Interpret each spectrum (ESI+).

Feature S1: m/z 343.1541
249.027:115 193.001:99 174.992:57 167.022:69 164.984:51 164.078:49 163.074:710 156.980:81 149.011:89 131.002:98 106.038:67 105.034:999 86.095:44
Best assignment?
[M+H]+ of C20H22O5; a weak lead is Di(propylene glycol) dibenzoate, CC(COCC(C)OC(=O)c1ccccc1)OC(=O)c1ccccc1 or something close to it. Confidence 0.68. Elutes at 0.3 min.
Structure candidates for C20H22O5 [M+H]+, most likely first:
  0.33 Di(propylene glycol) dibenzoate, CC(COCC(C)OC(=O)c1ccccc1)OC(=O)c1ccccc1
  0.10 2-(2-benzoyloxypropoxy)propyl benzoate, CC(COC(=O)c1ccccc1)OCC(C)OC(=O)c1ccccc1
  0.09 3-(2-benzoyloxypropoxy)propyl benzoate, CC(COCCCOC(=O)c1ccccc1)OC(=O)c1ccccc1
  0.08 3-(3-benzoyloxypropoxy)propyl benzoate, O=C(OCCCOCCCOC(=O)c1ccccc1)c1ccccc1
  0.40 none of these

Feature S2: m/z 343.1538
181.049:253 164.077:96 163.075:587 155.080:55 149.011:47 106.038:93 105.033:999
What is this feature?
[M+H]+ of C20H22O5; probably Di(propylene glycol) dibenzoate, CC(COCC(C)OC(=O)c1ccccc1)OC(=O)c1ccccc1 or a near isomer. Class: Benzene and substituted derivatives. Confidence 0.81. Elutes at 3.2 min.
Structure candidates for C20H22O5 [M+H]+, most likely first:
  0.40 Di(propylene glycol) dibenzoate, CC(COCC(C)OC(=O)c1ccccc1)OC(=O)c1ccccc1
  0.11 2-(2-benzoyloxypropoxy)propyl benzoate, CC(COC(=O)c1ccccc1)OCC(C)OC(=O)c1ccccc1
  0.10 3-(3-benzoyloxypropoxy)propyl benzoate, O=C(OCCCOCCCOC(=O)c1ccccc1)c1ccccc1
  0.09 2-(1-benzoyloxypropan-2-yloxy)propyl benzoate, CC(COC(=O)c1ccccc1)OC(C)COC(=O)c1ccccc1
  0.30 none of these

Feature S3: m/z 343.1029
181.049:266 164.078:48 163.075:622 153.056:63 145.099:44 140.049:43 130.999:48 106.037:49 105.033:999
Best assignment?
Tentative composition C15H19O9+. The call may need more than this one scan. Confidence 0.54. Elutes at 3.8 min.
Structure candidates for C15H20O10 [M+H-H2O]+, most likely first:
  0.13 COc1cc(C(=O)OCC2OC(O)C(O)C(O)C2O)cc(OC)c1O
  0.04 Benzoic acid + 1O, 2MeO, O-Hex, COc1cc(C(=O)OC2OC(CO)C(O)C(O)C2O)cc(OC)c1O
  0.83 none of these

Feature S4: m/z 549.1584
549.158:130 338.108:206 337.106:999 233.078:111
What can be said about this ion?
[M+Na]+ of C24H30O13; a weak lead is COc1cc(C(=O)OCC2OC(Oc3cc(OC)c(OC)c(OC)c3)C(O)C(O)C2O)cc(OC)c1O or something close to it. Class: Tannins. Another ion of the same compound would help confirm this. Confidence 0.52. Elutes at 3.8 min.

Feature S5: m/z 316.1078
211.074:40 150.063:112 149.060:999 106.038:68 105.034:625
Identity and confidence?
No confident match or formula. Elutes at 4.1 min.

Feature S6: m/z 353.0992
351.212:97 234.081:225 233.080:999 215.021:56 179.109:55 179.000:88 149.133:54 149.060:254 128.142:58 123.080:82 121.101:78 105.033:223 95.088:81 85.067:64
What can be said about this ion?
Small ions: 149.133 C11H17+, 121.101 C9H13+. Elutes at 6.1 min.

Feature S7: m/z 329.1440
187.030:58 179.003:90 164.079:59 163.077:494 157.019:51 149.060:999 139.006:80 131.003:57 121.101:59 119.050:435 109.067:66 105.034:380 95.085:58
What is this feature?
Small ions: 121.101 C9H13+, 95.085 C7H11+. Elutes at 6.3 min.

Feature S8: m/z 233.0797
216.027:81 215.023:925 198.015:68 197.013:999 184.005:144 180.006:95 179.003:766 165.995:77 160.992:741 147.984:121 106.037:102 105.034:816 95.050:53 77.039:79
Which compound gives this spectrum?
Tentative composition C11H14NaO4+. The call may need more than this one scan. Some main peaks are unassigned, so the spectrum may be mixed. Elutes at 6.5 min.

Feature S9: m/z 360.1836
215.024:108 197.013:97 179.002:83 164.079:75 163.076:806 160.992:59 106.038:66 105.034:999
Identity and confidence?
Main product ions: 163.076 C10H11O2+, 105.034 C7H5O+. Tentatively Di(propylene glycol) dibenzoate, CC(COCC(C)OC(=O)c1ccccc1)OC(=O)c1ccccc1 (C20H22O5, [M+NH4]+). Class: Benzene and substituted derivatives. Confidence 0.61. Elutes at 6.7 min.
Structure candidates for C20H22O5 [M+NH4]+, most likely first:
  0.61 Di(propylene glycol) dibenzoate, CC(COCC(C)OC(=O)c1ccccc1)OC(=O)c1ccccc1
  0.14 2-(2-benzoyloxypropoxy)propyl benzoate, CC(COC(=O)c1ccccc1)OCC(C)OC(=O)c1ccccc1
  0.06 2-(1-benzoyloxypropan-2-yloxy)propyl benzoate, CC(COC(=O)c1ccccc1)OC(C)COC(=O)c1ccccc1
  0.04 3-(3-benzoyloxypropoxy)propyl benzoate, O=C(OCCCOCCCOC(=O)c1ccccc1)c1ccccc1
  0.15 none of these

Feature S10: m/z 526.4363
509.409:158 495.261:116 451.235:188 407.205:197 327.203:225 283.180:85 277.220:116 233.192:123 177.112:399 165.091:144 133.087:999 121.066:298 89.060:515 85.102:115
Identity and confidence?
Mass differences fit NH3 to 509.409. Small ions: 133.087 C6H13O3+, 121.066 C8H9O+, 89.060 C4H9O2+. Commonly read as 133.087 (polyethylene glycol unit), 89.060 (polyethylene glycol unit), though other structures fit. Elutes at 7.4 min.

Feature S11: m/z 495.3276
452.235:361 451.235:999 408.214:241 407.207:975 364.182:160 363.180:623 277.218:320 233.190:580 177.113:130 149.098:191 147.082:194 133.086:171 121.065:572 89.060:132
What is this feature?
Small ions: 133.086 C6H13O3+, 121.065 C8H9O+, 89.060 C4H9O2+. Commonly read as 133.086 (polyethylene glycol unit), though other structures fit. Elutes at 7.4 min.

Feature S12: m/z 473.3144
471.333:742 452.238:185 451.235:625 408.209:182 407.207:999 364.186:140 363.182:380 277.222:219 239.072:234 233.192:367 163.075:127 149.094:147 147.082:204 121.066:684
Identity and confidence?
Small ions: 121.066 C8H9O+. Elutes at 7.5 min.

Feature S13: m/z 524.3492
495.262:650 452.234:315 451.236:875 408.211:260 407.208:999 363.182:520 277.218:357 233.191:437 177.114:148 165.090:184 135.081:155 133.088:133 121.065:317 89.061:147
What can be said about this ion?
Small ions: 121.065 C8H9O+, 89.061 C4H9O2+. Elutes at 7.6 min.

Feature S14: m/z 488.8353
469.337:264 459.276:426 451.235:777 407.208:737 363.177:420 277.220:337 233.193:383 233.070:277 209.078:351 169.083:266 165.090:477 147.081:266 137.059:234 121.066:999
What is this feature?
No confident match or formula. Elutes at 7.7 min.

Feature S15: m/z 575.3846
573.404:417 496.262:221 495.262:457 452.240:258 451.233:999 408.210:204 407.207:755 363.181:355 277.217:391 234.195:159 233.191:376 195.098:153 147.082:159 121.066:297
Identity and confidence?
Small ions: 121.066 C8H9O+. Elutes at 7.8 min.

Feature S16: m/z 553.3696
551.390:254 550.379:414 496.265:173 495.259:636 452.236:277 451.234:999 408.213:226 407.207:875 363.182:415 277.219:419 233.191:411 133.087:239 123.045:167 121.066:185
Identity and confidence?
Small ions: 121.066 C8H9O+. Elutes at 7.8 min.

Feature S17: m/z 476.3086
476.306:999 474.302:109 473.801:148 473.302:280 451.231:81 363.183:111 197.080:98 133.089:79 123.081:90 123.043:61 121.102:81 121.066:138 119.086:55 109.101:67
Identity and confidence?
Small ions: 123.081 C8H11O+, 121.102 C9H13+, 121.066 C8H9O+, 119.086 C9H11+, 109.101 C8H13+. Elutes at 8.0 min.

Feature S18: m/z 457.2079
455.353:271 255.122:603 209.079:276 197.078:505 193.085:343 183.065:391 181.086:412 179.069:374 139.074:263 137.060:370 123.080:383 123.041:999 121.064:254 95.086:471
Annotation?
Small ions: 95.086 C7H11+. Elutes at 8.8 min.

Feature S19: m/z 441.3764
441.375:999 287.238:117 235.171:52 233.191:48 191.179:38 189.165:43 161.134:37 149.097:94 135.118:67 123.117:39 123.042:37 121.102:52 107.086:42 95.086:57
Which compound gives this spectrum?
[M+H]+ of C30H48O2; a weak lead is 11-oxo-alpha-amyrin, CC1CCC2(C)CCC3(C)C(=CC(=O)C4C5(C)CCC(O)C(C)(C)C5CCC43C)C2C1C or something close to it. Class: Prenol lipids. Confidence 0.61. Elutes at 8.8 min.
Structure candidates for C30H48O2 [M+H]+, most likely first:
  0.09 11-oxo-alpha-amyrin, CC1CCC2(C)CCC3(C)C(=CC(=O)C4C5(C)CCC(O)C(C)(C)C5CCC43C)C2C1C
  0.07 11-oxo-beta-amyrin, CC1(C)CCC2(C)CCC3(C)C(=CC(=O)C4C5(C)CCC(O)C(C)(C)C5CCC43C)C2C1
  0.84 none of these

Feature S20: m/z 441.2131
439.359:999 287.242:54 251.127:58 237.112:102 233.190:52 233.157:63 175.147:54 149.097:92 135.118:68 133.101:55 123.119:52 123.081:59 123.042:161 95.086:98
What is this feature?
Small ions: 149.097 C10H13O+, 135.118 C10H15+, 133.101 C10H13+, 123.081 C8H11O+, 95.086 C7H11+. Elutes at 9.0 min.

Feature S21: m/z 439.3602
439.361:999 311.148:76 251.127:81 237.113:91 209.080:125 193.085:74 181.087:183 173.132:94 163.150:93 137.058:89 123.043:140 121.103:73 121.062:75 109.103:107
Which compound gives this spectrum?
Unassigned. Elutes at 9.0 min.

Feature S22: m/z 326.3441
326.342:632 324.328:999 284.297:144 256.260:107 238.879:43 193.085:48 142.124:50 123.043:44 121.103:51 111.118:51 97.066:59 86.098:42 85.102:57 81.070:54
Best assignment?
Tentative composition C21H44NO+. Elutes at 9.2 min.

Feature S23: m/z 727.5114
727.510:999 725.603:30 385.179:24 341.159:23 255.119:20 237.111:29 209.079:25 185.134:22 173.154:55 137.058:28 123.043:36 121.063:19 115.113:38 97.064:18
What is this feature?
Small ions: 173.154 C10H21O2+, 115.113 C7H15O+. Elutes at 10.3 min.

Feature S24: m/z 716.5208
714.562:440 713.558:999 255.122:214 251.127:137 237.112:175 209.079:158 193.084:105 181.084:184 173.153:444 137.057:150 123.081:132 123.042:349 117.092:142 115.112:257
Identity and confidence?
Small ions: 123.081 C8H11O+, 117.092 C6H13O2+. Elutes at 10.3 min.

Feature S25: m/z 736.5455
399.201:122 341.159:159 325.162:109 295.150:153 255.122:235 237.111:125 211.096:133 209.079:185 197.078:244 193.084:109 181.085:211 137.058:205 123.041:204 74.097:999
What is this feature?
Small ions: 74.097 C4H12N+. Elutes at 11.2 min.

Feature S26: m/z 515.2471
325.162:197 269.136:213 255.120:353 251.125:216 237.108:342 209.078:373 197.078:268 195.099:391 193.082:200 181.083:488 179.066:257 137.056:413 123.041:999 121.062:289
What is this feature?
Tentative composition C21H35N6O9+. The call may need more than this one scan. Confidence 0.63. Elutes at 12.0 min.

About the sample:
Source: Homo sapiens
Mass spectrometer: maXis
Material: infant stool
Clinical group: preterm infant
Method: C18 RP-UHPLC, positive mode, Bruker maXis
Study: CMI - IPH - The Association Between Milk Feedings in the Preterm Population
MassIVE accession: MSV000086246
